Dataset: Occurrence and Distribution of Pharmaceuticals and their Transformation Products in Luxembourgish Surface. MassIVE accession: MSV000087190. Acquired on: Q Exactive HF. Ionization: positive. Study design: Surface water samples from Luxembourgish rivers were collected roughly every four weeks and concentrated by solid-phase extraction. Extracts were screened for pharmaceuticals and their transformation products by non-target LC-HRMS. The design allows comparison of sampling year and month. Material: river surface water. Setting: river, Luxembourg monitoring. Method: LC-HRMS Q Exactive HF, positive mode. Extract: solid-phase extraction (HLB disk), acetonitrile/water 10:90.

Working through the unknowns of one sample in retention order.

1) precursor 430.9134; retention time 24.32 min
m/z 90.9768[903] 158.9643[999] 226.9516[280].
Likely salt cluster ion: C6H6O12Na7+. (p = 0.84)

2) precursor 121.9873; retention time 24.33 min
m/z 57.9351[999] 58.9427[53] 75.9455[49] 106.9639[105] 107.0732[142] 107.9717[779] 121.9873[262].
Reads as inorganic or metal-containing ion. (p = 0.80)

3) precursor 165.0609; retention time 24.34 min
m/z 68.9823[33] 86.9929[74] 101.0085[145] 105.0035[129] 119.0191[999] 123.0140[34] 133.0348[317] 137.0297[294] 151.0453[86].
Likely magnesium adduct ion: MgC4H13O5+. (p = 0.94)

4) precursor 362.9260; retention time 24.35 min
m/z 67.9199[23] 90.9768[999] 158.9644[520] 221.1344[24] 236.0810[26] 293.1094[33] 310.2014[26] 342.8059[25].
Reads as inorganic or metal-containing ion. (p = 0.65)

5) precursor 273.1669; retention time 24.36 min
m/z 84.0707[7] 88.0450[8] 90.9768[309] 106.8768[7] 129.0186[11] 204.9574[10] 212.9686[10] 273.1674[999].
Reads as inorganic or metal-containing ion. This scan alone may not settle the call. (p = 0.72)

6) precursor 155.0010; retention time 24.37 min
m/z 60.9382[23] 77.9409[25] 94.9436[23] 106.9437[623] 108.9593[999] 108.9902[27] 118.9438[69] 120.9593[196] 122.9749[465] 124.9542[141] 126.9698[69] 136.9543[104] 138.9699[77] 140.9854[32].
Neutral losses: CH4O to 122.9749, C2H6O to 108.9593.

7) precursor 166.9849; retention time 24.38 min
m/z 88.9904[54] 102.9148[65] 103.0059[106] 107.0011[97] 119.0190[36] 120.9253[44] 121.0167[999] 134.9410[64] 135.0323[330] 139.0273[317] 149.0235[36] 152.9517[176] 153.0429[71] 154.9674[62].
Reads as inorganic or metal-containing ion. This scan alone may not settle the call. (p = 0.78)

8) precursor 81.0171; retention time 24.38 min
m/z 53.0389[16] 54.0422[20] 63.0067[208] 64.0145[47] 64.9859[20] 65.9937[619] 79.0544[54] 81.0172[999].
Neutral losses: H2O to 63.0067.

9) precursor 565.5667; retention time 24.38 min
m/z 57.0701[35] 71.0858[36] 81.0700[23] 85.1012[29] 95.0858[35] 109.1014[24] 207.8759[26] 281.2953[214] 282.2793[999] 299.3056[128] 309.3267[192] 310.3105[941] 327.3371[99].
[M+H]+ of C36H72N2O2; probably N-[2-(hexadecanoylamino)ethyl]octadecanamide, CCCCCCCCCCCCCCCCCC(=O)NCCNC(=O)CCCCCCCCCCCCCCC or a near isomer. Class: Fatty Acyls. (p = 0.73).
Chance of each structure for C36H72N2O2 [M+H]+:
  N-[2-(hexadecanoylamino)ethyl]octadecanamide, CCCCCCCCCCCCCCCCCC(=O)NCCNC(=O)CCCCCCCCCCCCCCC 0.73
  something else 0.27
Fragment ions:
  327.3371 C20H43N2O+
  310.3105 C20H40NO+
  309.3267 C20H41N2+
  299.3056 C18H39N2O+
  282.2793 C18H36NO+
  281.2953 C18H37N2+

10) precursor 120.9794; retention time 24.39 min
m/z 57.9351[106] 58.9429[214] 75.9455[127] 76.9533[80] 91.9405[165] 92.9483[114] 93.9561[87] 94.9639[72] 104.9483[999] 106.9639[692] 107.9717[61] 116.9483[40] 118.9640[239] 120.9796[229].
Reads as inorganic or metal-containing ion. (p = 0.80)

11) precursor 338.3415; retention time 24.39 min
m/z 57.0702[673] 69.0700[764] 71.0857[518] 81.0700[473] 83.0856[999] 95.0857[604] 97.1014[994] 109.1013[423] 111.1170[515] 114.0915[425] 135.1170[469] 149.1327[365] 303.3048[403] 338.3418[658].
Ion C22H44NO+, likely [M+H]+ of C22H43NO; structure open. Class: Fatty Acyls. (p = 0.95).
Fragment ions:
  338.3418 C22H44NO+ (precursor)
  303.3048 C22H39+ loss of H2O + NH3
  149.1327 C11H17+
  135.1170 C10H15+
  114.0915 C6H12NO+
  111.1170 C8H15+
  109.1013 C8H13+
  97.1014 C7H13+
  95.0857 C7H11+
  83.0856 C6H11+
  81.0700 C6H9+
  71.0857 C5H11+
  69.0700 C5H9+
  57.0702 C4H9+

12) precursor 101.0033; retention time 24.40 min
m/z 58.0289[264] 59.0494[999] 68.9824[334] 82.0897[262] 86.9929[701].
Ion formula C2H6NaOS+; adduct and structure open. Another ion of the same compound would help confirm this.

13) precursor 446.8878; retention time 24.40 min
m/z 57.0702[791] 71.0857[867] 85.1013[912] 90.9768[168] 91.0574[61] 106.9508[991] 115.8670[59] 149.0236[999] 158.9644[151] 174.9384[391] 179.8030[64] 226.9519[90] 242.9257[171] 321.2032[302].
Reads as inorganic or metal-containing ion. This scan alone may not settle the call. (p = 0.78)

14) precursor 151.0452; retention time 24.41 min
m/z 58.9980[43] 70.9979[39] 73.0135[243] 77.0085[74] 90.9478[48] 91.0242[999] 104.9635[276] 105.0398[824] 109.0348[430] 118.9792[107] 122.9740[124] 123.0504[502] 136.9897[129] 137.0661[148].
Neutral losses: CO to 123.0504, C2H2O to 109.0348, CH2O2 to 105.0398, C2H4O2 to 91.0242.

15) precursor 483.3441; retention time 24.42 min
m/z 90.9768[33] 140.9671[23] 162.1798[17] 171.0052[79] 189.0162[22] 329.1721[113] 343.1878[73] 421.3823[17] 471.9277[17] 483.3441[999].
Tentatively 2-O-(8-methylnonyl) 1-O-undecyl benzene-1,2-dicarboxylate, CCCCCCCCCCCOC(=O)c1ccccc1C(=O)OCCCCCCCC(C)C or a related isomer (C29H48O4, [M+Na]+). Class: Benzene and substituted derivatives. (p = 0.52).
Chance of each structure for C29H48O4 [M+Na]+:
  1-O-decyl 2-O-undecyl benzene-1,2-dicarboxylate, CCCCCCCCCCCOC(=O)c1ccccc1C(=O)OCCCCCCCCCC 0.27
  1-O-decyl 2-O-(9-methyldecyl) benzene-1,2-dicarboxylate, CCCCCCCCCCOC(=O)c1ccccc1C(=O)OCCCCCCCCC(C)C 0.10
  CC(C)CCCCCCCCOC(=O)c1ccccc1C(=O)OCCCCCCCC(C)C 0.07
  2-O-(8-methylnonyl) 1-O-undecyl benzene-1,2-dicarboxylate, CCCCCCCCCCCOC(=O)c1ccccc1C(=O)OCCCCCCCC(C)C 0.05
  something else 0.51
Fragment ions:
  483.3441 C29H48NaO4+ (precursor)
  343.1878 C19H28NaO4+
  329.1721 C18H26NaO4+
  189.0162 C8H6NaO4+

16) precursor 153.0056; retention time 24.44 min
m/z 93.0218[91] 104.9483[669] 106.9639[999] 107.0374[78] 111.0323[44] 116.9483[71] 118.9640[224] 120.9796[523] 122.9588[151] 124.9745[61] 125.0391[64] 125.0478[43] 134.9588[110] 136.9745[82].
Reads as inorganic or metal-containing ion. (p = 0.80)

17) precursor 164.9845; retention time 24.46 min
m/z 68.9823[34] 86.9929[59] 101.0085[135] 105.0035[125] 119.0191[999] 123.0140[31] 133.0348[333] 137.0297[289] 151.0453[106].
Reads as inorganic or metal-containing ion. This scan alone may not settle the call. (p = 0.78)

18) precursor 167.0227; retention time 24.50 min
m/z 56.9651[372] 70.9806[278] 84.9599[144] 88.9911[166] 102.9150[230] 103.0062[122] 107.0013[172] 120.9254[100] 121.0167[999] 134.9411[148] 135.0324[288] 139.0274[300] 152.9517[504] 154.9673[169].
Likely calcium adduct ion: CaC3H11O5+. (p = 0.58)

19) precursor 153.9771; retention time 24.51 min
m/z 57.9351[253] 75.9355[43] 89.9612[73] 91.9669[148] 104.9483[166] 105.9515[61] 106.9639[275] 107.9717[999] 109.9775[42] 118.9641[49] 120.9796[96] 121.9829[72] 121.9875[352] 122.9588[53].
Reads as inorganic or metal-containing ion. (p = 0.80)

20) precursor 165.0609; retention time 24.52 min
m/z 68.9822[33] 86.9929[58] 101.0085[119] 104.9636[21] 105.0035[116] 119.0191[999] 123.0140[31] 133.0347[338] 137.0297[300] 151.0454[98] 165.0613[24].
Likely magnesium adduct ion: MgC4H13O5+. (p = 0.94)

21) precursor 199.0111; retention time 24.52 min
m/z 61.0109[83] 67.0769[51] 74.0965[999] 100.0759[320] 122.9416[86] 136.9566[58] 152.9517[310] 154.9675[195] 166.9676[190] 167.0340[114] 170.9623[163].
Reads as inorganic or metal-containing ion. This scan alone may not settle the call. (p = 0.78)

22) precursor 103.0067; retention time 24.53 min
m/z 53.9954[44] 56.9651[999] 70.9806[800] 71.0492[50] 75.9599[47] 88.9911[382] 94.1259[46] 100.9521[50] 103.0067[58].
Likely calcium adduct ion: CaC2H7O2+. (p = 0.87)

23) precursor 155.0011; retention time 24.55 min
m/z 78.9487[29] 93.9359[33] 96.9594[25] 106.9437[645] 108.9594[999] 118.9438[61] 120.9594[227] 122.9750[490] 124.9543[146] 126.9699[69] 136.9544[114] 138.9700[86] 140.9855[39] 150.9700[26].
Neutral losses: CH4O to 122.9750, C2H6O to 108.9594.

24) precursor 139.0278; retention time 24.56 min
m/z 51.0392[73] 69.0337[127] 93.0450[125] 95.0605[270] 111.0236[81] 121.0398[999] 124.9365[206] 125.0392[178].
By mass alone: 69.0337 C4H5O+.

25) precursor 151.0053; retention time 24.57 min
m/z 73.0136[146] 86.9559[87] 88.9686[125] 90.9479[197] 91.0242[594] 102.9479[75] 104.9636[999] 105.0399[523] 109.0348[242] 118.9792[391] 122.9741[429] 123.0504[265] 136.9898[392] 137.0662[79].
Likely iron adduct ion: FeC3H11O3+. (p = 0.97)

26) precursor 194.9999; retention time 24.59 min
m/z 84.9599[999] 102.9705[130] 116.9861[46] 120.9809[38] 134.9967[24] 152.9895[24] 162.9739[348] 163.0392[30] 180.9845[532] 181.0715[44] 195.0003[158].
Reads as inorganic or metal-containing ion. (p = 0.80)

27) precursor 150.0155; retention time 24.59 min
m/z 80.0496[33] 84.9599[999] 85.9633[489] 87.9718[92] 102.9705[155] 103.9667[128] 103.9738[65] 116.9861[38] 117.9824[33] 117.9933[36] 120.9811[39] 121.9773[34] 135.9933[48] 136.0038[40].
Reads as inorganic or metal-containing ion. (p = 0.80)

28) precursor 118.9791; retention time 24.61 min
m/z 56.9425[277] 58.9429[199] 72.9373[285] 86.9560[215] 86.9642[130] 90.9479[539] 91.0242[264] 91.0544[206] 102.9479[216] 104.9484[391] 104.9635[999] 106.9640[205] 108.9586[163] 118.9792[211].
Reads as inorganic or metal-containing ion. (p = 0.80)

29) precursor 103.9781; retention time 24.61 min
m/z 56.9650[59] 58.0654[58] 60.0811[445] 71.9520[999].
Reads as inorganic or metal-containing ion. (p = 0.80)
